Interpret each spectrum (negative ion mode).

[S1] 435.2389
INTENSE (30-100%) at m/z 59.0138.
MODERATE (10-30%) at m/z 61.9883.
Ion formula probably C24H35O7-. Energy setting: 27.5.
Annotated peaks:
- 59.0138 = C2H3O2-

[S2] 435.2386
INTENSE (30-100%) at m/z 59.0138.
Ion formula probably C24H35O7-. Energy setting: 27.5.
Annotated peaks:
- 59.0138 = C2H3O2-
Structure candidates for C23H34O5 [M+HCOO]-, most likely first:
- Tussilagone, C=C1C(OC(=O)C=C(C)CC)CC(C(C)C)C2C1CC(=O)C2C(C)OC(C)=O: 0.27
- none of these: 0.73

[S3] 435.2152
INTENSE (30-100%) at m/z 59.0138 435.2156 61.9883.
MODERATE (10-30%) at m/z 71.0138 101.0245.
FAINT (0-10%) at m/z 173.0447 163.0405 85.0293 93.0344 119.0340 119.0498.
Fragments with one fitting formula: 101.0245 C4H5O3-, 93.0344 C6H5O-, 85.0293 C4H5O2-, 71.0138 C3H3O2-, 59.0138 C2H3O2-. Energy setting: 27.5.

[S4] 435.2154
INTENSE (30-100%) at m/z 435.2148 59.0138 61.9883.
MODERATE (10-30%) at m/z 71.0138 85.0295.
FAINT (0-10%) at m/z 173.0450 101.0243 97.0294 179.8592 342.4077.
Fragments with one fitting formula: 101.0243 C4H5O3-, 97.0294 C5H5O2-, 85.0295 C4H5O2-, 71.0138 C3H3O2-, 59.0138 C2H3O2-. Energy setting: 27.5.

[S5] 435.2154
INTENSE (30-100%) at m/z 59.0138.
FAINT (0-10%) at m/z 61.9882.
Fragments with one fitting formula: 59.0138 C2H3O2-. Energy setting: 27.5.

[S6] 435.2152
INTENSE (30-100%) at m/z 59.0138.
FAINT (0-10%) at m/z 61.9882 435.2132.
Fragments with one fitting formula: 59.0138 C2H3O2-. Energy setting: 27.5.

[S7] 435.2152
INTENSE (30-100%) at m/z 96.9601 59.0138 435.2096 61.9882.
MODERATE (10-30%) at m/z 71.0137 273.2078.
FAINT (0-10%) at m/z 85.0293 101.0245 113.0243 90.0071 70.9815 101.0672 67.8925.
Fragments with one fitting formula: 113.0243 C5H5O3-, 101.0245 C4H5O3-, 85.0293 C4H5O2-, 71.0137 C3H3O2-, 59.0138 C2H3O2-. Energy setting: 27.5.

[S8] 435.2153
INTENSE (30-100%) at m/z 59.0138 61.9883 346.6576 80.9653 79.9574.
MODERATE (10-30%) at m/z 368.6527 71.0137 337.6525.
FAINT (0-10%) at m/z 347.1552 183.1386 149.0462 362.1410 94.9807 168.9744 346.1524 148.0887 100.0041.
Fragments with one fitting formula: 149.0462 C5H9O5-, 148.0887 C8H10N3-, 100.0041 C3H2NO3-, 71.0137 C3H3O2-, 59.0138 C2H3O2-. Energy setting: 27.5.

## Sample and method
Species named by the depositors: Biancaea decapetala
Acquired on: Q Exactive
Title: Reference metabolome of Biancaea decapetala, several tissues, redundant spectra removed
